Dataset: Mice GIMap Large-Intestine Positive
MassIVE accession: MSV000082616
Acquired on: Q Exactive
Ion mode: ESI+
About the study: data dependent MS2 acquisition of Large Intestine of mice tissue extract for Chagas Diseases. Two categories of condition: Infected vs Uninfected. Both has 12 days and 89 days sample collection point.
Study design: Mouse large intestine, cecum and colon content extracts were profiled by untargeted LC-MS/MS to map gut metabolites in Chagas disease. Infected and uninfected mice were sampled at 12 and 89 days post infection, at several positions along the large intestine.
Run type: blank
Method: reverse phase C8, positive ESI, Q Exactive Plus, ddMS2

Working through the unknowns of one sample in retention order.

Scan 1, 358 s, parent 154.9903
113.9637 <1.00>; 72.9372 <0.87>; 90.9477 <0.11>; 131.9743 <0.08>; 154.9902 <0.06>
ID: Likely inorganic or metal-containing ion. (p = 0.80)

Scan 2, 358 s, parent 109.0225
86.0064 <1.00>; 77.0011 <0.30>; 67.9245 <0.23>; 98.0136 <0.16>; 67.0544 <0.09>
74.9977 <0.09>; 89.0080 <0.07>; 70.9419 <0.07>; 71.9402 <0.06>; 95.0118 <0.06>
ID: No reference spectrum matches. No confident formula.

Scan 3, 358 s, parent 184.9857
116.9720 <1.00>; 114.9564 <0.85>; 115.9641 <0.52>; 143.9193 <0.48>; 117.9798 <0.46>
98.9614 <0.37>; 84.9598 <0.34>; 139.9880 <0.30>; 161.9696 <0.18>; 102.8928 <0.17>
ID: Likely inorganic or metal-containing ion. (p = 0.80)

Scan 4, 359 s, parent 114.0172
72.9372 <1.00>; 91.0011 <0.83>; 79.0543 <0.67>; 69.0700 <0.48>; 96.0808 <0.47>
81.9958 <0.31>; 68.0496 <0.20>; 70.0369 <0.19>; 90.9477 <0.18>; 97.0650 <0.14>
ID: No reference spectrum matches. No confident formula.

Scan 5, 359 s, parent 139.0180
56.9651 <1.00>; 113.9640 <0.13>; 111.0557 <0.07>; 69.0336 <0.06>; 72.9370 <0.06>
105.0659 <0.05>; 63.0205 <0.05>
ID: Likely calcium adduct ion: CaC4H7N2O+. A better scan would help confirm this. (p = 0.90)

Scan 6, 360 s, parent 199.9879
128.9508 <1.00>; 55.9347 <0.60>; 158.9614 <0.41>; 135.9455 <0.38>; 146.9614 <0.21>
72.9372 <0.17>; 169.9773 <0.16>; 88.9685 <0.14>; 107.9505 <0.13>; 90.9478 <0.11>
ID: Likely inorganic or metal-containing ion. (p = 0.80)

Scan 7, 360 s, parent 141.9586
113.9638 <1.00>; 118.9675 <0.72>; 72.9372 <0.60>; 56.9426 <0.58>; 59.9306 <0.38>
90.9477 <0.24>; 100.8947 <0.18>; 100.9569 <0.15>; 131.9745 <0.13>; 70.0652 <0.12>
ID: Likely inorganic or metal-containing ion. (p = 0.80)

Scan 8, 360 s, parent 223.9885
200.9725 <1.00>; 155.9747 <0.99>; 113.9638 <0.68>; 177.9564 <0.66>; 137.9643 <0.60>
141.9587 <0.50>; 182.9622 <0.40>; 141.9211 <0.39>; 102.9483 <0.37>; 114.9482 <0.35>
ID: Likely inorganic or metal-containing ion. (p = 0.80)

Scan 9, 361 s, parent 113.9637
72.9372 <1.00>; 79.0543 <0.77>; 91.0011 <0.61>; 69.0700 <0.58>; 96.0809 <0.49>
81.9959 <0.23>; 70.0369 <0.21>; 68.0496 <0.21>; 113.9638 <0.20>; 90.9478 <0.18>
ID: Likely iron adduct ion: FeC2H4NO+. A better scan would help confirm this. (p = 0.95)

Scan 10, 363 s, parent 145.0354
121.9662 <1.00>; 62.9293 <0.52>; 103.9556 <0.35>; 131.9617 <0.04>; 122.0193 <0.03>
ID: Likely inorganic or metal-containing ion. A better scan would help confirm this. (p = 0.78)

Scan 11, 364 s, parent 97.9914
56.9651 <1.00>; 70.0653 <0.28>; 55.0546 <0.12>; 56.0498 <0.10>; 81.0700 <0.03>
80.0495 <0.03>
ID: Likely inorganic or metal-containing ion. (p = 0.80)

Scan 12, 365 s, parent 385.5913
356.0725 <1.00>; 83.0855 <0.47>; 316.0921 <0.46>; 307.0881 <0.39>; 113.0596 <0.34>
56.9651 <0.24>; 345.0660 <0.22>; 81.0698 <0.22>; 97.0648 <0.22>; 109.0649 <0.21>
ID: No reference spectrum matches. No confident formula. Small ions: 113.0596 C6H9O2+, 109.0649 C7H9O+, 97.0648 C6H9O+, 83.0855 C6H11+, 81.0698 C6H9+.

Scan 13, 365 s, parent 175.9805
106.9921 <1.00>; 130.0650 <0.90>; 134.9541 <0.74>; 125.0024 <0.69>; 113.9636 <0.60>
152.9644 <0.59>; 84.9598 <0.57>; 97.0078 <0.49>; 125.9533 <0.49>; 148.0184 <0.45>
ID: Likely inorganic or metal-containing ion. A better scan would help confirm this. (p = 0.78)

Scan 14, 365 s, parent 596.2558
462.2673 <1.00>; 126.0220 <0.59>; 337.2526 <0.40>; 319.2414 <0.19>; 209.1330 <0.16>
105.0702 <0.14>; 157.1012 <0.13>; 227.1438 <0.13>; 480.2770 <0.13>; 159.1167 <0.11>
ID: Ion formula probably C26H46NO10S2+. Class: Steroids and steroid derivatives. (p = 0.90).
Fragment ions: 337.2526 C24H33O+; 319.2414 C24H31+; 227.1438 C16H19O+; 209.1330 C16H17+; 159.1167 C12H15+; 157.1012 C12H13+; 126.0220 C2H8NO3S+; 105.0702 C8H9+

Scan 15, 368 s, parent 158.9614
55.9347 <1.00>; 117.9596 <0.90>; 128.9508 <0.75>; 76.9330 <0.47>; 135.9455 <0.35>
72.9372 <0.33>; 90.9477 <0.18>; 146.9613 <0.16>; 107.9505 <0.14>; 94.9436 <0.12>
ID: Likely inorganic or metal-containing ion. (p = 0.80)

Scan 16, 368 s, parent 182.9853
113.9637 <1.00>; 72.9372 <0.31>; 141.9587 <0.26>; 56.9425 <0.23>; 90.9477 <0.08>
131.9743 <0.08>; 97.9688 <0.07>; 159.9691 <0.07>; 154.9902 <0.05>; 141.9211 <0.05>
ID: Likely inorganic or metal-containing ion. (p = 0.80)

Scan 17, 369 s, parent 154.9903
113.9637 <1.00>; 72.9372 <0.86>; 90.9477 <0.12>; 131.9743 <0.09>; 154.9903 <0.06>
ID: Likely inorganic or metal-containing ion. (p = 0.80)

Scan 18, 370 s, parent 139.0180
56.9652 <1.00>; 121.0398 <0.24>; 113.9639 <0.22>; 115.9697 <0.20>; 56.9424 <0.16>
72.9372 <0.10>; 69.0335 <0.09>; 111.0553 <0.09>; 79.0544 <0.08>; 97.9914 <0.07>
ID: Likely calcium adduct ion: CaC4H7N2O+. A better scan would help confirm this. (p = 0.90)

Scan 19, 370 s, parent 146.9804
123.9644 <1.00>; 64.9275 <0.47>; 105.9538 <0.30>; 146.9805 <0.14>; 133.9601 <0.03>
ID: Likely inorganic or metal-containing ion. (p = 0.80)

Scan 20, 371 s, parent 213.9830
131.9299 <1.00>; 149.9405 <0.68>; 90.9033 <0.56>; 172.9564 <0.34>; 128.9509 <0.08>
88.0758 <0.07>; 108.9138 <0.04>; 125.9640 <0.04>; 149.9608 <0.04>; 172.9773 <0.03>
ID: Likely inorganic or metal-containing ion. (p = 0.80)

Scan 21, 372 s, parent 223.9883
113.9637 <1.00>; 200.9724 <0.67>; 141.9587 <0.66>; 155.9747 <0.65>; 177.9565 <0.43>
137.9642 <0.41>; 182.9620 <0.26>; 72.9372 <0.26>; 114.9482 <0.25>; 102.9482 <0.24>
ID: Likely inorganic or metal-containing ion. (p = 0.80)

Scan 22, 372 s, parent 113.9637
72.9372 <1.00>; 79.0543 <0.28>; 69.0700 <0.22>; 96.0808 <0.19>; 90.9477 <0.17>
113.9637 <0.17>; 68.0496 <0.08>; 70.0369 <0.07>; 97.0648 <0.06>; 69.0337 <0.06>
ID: Likely iron adduct ion: FeC2H4NO+. (p = 0.97)

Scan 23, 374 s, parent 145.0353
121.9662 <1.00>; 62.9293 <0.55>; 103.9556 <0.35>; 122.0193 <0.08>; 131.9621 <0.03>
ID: Likely inorganic or metal-containing ion. A better scan would help confirm this. (p = 0.78)

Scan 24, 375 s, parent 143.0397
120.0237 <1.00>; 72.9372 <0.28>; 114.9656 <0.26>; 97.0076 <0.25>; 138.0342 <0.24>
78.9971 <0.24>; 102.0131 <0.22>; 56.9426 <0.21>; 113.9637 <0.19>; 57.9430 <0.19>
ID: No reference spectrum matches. No confident formula.

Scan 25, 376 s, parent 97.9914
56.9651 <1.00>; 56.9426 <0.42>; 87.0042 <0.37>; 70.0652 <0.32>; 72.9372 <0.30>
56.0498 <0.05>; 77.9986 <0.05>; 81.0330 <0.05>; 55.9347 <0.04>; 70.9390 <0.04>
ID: Likely magnesium adduct ion: MgC2H4NS+. A better scan would help confirm this. (p = 0.89)

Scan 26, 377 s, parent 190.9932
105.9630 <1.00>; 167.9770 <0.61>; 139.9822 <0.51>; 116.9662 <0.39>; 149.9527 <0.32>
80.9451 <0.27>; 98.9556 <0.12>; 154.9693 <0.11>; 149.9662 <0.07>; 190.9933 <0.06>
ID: Likely inorganic or metal-containing ion. (p = 0.80)

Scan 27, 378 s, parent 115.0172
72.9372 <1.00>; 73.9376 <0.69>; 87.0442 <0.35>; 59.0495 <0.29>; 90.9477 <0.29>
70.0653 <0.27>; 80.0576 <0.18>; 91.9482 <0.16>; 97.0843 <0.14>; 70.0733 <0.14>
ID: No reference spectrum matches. No confident formula.

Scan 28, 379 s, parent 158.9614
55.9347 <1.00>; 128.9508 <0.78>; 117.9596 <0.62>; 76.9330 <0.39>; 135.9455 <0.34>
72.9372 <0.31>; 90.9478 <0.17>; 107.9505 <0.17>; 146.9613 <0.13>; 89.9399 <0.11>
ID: Likely inorganic or metal-containing ion. (p = 0.80)

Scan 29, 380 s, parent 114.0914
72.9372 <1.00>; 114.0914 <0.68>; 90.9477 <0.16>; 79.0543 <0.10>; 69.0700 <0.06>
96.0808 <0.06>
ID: Ion formula probably C6H12NO+. Some main peaks are unassigned, so the spectrum may be mixed.

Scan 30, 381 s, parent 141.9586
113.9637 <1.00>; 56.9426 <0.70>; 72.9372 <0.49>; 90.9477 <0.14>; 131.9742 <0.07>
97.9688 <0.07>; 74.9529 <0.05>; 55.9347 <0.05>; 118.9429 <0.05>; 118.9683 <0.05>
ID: Likely inorganic or metal-containing ion. (p = 0.80)
